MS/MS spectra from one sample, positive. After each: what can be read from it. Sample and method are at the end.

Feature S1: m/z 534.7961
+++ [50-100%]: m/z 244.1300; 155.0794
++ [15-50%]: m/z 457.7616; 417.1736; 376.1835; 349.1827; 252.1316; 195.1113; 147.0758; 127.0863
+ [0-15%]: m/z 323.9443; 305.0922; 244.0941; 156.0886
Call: No formula scored well. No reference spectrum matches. Observed at 1.0 min.

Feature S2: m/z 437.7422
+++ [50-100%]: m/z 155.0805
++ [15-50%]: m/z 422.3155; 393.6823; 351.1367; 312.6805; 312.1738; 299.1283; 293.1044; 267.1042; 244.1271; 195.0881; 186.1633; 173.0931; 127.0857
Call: No formula scored well. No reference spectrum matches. Observed at 1.2 min.

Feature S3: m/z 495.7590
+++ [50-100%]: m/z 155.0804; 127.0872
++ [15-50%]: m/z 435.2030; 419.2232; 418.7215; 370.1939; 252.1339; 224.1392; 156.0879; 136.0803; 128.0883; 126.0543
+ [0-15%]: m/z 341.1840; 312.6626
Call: By mass alone: 127.0872 C6H11N2O+. No formula scored well. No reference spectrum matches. Observed at 1.6 min.

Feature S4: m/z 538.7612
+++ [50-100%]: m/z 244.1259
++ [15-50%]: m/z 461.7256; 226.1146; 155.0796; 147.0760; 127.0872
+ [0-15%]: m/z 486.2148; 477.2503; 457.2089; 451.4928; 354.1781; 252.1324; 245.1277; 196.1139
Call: By mass alone: 127.0872 C6H11N2O+. No formula scored well. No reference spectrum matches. Observed at 2.4 min.

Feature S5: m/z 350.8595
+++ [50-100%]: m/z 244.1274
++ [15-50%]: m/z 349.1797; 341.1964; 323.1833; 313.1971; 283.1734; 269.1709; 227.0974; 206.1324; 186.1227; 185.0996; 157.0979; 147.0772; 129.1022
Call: By mass alone: 129.1022 C6H13N2O+. No formula scored well. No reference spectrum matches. Observed at 2.5 min.

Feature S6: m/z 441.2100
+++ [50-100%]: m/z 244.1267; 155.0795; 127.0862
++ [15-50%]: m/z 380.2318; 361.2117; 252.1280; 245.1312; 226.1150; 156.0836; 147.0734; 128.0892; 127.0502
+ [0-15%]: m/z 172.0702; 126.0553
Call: By mass alone: 172.0702 C6H10N3O3+, 126.0553 C6H8NO2+. No formula scored well. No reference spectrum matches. Observed at 2.5 min.

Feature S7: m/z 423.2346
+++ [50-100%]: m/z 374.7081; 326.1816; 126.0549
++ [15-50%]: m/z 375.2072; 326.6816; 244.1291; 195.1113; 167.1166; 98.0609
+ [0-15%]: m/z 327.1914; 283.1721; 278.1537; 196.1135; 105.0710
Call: By mass alone: 126.0549 C6H8NO2+. No formula scored well. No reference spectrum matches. Observed at 2.6 min.

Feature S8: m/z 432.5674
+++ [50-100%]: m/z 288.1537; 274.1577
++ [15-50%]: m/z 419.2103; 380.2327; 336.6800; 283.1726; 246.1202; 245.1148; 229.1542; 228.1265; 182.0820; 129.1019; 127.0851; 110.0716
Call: No formula scored well. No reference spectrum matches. Observed at 2.7 min.

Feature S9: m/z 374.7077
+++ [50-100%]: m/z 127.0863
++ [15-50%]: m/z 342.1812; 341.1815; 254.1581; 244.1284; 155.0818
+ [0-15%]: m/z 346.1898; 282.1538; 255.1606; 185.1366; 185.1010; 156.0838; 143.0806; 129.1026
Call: By mass alone: 143.0806 C6H11N2O2+, 129.1026 C6H13N2O+. No formula scored well. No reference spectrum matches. Observed at 2.7 min.

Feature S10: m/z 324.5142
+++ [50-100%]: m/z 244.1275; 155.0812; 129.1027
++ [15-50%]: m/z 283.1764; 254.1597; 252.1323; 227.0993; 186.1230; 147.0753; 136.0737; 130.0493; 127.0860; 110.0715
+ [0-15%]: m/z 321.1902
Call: No formula scored well. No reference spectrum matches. Observed at 2.7 min.

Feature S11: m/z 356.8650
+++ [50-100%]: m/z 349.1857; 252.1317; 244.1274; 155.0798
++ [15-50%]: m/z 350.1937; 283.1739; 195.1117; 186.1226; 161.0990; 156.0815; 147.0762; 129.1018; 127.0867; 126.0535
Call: By mass alone: 127.0867 C6H11N2O+. No formula scored well. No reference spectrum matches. Observed at 2.8 min.

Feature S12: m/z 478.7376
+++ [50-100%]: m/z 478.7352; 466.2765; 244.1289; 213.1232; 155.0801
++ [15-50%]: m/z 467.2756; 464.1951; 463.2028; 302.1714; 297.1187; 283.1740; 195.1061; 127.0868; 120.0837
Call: By mass alone: 127.0868 C6H11N2O+. No formula scored well. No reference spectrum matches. Observed at 2.8 min.

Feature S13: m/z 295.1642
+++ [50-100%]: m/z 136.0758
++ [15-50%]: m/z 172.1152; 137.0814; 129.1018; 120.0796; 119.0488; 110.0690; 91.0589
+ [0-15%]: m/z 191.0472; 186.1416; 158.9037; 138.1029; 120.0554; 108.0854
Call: Ion formula probably C15H23N2O4+. Estimated probability 0.63. Observed at 2.9 min.
Annotated peaks: m/z 119.0488 C8H7O+; m/z 120.0554 C8H8O+•; m/z 120.0796 C8H10N+; m/z 129.1018 C6H13N2O+; m/z 136.0758 C8H10NO+

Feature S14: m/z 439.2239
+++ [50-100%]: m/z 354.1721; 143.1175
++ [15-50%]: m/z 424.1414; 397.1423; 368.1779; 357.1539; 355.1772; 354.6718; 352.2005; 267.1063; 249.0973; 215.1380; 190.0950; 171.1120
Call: No formula scored well. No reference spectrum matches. Observed at 3.1 min.

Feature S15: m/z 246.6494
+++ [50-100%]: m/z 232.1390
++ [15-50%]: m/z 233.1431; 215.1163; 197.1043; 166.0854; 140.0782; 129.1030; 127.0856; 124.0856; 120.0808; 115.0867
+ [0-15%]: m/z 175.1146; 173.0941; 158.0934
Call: No formula scored well. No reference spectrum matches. Observed at 3.4 min.

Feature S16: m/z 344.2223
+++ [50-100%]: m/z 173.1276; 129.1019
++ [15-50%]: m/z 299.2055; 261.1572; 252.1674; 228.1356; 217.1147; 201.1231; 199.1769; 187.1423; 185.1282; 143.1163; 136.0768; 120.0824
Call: No formula scored well. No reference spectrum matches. Observed at 3.5 min.

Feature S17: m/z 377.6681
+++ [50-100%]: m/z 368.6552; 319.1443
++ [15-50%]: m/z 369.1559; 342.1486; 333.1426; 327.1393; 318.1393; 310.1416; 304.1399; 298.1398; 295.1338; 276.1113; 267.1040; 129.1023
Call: By mass alone: 129.1023 C6H13N2O+. No formula scored well. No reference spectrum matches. Observed at 3.6 min.

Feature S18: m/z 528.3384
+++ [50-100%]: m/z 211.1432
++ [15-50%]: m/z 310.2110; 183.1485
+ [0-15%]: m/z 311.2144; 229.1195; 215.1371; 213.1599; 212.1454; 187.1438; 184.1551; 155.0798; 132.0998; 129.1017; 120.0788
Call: No formula scored well. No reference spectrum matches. Observed at 3.6 min.

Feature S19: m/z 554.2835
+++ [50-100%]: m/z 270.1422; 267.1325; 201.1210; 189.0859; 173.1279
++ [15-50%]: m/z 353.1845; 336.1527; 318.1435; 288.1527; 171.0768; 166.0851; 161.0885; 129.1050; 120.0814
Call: Likely formula C25H39N5O9 ([M+H]+, ion C25H40N5O9+). Estimated probability 0.83. Observed at 3.6 min.
Annotated peaks: m/z 120.0814 C8H10N+; m/z 166.0851 C9H12NO2+; m/z 171.0768 C7H11N2O3+; m/z 173.1279 C8H17N2O2+; m/z 189.0859 C7H13N2O4+; m/z 267.1325 C13H19N2O4+; m/z 270.1422 C12H20N3O4+; m/z 288.1527 C12H22N3O5+; m/z 318.1435 C16H20N3O4+; m/z 336.1527 C16H22N3O5+; m/z 353.1845 C18H27NO6+•
Structure candidates for C25H39N5O9 [M+H]+, most likely first: CC(C)CC(NC(=O)C(N)CO)C(=O)NC(CO)C(=O)NC(C(=O)NC(Cc1ccccc1)C(=O)O)C(C)O (in silico) 7%; CCC(C)C(NC(=O)C(N)CO)C(=O)NC(CO)C(=O)NC(C(=O)NC(Cc1ccccc1)C(=O)O)C(C)O (in silico) 4%; something else 89%

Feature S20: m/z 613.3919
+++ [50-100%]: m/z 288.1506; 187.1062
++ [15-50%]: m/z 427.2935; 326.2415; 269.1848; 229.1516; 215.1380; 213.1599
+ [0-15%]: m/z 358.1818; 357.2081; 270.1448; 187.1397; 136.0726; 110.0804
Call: Likely formula C29H52N6O8 ([M+H]+, ion C29H53N6O8+). Likely class: Polypeptides. A better scan would help confirm this. Estimated probability 0.81. Observed at 3.7 min.
Annotated peaks: m/z 187.1062 C8H15N2O3+; m/z 213.1599 C11H21N2O2+; m/z 215.1380 C10H19N2O3+; m/z 269.1848 C14H25N2O3+; m/z 270.1448 C12H20N3O4+; m/z 288.1506 C7H22N5O7+; m/z 326.2415 C17H32N3O3+; m/z 357.2081 C11H29N6O7+; m/z 427.2935 C26H39N2O3+

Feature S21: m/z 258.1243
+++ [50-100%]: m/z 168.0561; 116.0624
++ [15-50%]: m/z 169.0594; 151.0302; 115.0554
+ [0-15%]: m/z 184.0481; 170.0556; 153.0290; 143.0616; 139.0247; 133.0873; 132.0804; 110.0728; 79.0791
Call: Likely formula C13H20ClNO2 ([M+H]+, ion C13H21ClNO2+). Likely class: Benzene and substituted derivatives. Estimated probability 0.89. Observed at 3.7 min.
Annotated peaks: m/z 116.0624 C9H8+•; m/z 132.0804 C9H10N+; m/z 143.0616 C8H12Cl+; m/z 168.0561 C9H11ClN+ (C4H10O2 lost)
Structure candidates for C13H20ClNO2 [M+H]+, most likely first: CC(NC(C)(C)CO)C(O)c1cccc(Cl)c1 39%; something else 61%

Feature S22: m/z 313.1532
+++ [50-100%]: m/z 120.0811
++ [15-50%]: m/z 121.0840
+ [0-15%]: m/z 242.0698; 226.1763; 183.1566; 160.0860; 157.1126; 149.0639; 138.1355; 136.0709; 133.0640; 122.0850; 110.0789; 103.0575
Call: [M+H]+ of C18H20N2O3; a weak lead is Phe-Phe, NC(Cc1ccccc1)C(=O)NC(Cc1ccccc1)C(=O)O or something close to it. Likely class: Carboxylic acids and derivatives. Estimated probability 0.57. Observed at 3.8 min.
Annotated peaks: m/z 120.0811 C8H10N+; m/z 133.0640 C9H9O+
Structure candidates for C18H20N2O3 [M+H]+, most likely first: Phe-Phe, NC(Cc1ccccc1)C(=O)NC(Cc1ccccc1)C(=O)O 57%; Cc1ccc(NC(=O)NC(Cc2ccccc2)C(=O)O)cc1C 4%; something else 39%

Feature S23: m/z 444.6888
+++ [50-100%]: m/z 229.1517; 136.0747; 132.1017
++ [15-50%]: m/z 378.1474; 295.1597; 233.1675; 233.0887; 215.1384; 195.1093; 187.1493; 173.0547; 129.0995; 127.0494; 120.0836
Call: By mass alone: 173.0547 C6H9N2O4+, 127.0494 C5H7N2O2+. No formula scored well. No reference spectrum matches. Observed at 3.8 min.

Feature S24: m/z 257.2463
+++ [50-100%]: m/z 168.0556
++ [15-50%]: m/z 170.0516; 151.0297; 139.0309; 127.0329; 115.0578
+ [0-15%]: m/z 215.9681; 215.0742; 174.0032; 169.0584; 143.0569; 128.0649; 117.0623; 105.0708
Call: Ion formula probably C16H33O2+. Much of the strong signal is not assigned to this ion. Observed at 3.8 min.

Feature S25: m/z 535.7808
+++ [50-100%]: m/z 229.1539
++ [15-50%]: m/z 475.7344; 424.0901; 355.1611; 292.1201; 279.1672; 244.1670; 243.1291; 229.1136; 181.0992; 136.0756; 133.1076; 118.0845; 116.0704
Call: By mass alone: 116.0704 C5H10NO2+. No formula scored well. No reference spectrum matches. Observed at 3.9 min.

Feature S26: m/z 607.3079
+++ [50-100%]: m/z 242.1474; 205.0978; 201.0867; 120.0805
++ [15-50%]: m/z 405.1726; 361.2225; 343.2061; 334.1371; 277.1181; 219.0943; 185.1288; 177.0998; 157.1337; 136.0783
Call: By mass alone: 157.1337 C8H17N2O+, 120.0805 C8H10N+. Often a marker: 120.0805 (phenylalanine immonium); isomers are possible. No formula scored well. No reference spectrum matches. Observed at 4.0 min.

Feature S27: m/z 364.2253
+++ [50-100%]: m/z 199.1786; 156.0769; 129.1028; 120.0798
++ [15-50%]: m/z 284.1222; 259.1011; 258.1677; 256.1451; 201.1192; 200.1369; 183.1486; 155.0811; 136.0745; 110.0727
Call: By mass alone: 129.1028 C6H13N2O+, 120.0798 C8H10N+. Often a marker: 120.0798 (phenylalanine immonium); isomers are possible. No formula scored well. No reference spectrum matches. Observed at 4.0 min.

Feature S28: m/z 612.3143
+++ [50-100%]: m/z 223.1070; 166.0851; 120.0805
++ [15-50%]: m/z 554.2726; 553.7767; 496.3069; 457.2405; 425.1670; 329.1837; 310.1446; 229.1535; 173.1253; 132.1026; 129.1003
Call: By mass alone: 120.0805 C8H10N+. Often a marker: 120.0805 (phenylalanine immonium); isomers are possible. No formula scored well. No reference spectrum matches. Observed at 4.0 min.

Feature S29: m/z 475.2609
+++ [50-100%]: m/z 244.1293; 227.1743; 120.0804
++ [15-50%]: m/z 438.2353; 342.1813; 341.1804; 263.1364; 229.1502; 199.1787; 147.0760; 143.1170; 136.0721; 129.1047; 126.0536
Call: By mass alone: 120.0804 C8H10N+. Often a marker: 120.0804 (phenylalanine immonium); isomers are possible. No formula scored well. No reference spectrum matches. Observed at 4.1 min.

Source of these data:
Organism: Homo sapiens
Acquired on: maXis
Study design: Sputum from cystic fibrosis patients was cultured at different pH values (5 to 8.5) to see how pH changes the sputum metabolome. Each patient sample is compared across the pH series, with uncultured sputum and a control series (Con) also included.
Sample metadata: material: cystic fibrosis sputum; treatment: uncultured sputum; clinical group: cystic fibrosis
Project: WinCF pH Experiment Dec 2015
